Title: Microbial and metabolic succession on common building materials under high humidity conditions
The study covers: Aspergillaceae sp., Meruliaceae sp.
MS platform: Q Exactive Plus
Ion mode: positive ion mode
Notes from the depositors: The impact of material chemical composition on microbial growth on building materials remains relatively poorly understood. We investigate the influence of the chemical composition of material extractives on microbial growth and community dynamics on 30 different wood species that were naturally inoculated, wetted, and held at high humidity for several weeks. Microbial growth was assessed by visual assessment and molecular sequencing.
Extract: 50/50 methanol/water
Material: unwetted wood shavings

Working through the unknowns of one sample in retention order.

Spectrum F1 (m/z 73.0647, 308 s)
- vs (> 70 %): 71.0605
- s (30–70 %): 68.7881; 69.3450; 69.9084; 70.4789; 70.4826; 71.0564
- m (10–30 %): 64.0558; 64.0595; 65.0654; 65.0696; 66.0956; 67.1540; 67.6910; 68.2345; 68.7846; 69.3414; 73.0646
Ion formula probably C4H9O+. Possibly formed in the source.

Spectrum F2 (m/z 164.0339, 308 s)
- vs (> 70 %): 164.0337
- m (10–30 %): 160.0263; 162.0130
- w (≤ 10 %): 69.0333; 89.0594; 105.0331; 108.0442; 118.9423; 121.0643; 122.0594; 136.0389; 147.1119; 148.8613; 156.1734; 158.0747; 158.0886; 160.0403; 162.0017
Ion formula probably C8H6NO3+.

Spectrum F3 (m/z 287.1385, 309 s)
- vs (> 70 %): 269.1279 [C16H17N2O2+ (loss of H2O)]
- s (30–70 %): 69.0699 [C5H9+]
- m (10–30 %): 111.1166 [C8H15+]; 119.0856 [C9H11+]; 270.1308
- w (≤ 10 %): 62.9995; 91.0541; 98.9837; 107.0488; 125.0000; 135.0803; 160.0909; 160.9766; 221.0303; 224.9846; 241.0976; 251.1190; 287.1399 [C16H19N2O3+ (precursor)]
Likely formula C16H18N2O3 ([M+H]+, ion C16H19N2O3+). Estimated probability 0.82.
Chance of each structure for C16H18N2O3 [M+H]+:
  Pilosine, Cn1cncc1CC1COC(=O)C1C(O)c1ccccc1 (17%)
  Epiisopiloturine, Cn1cnc(CC2COC(=O)C2C(O)c2ccccc2)c1 (5%)
  not listed (78%)
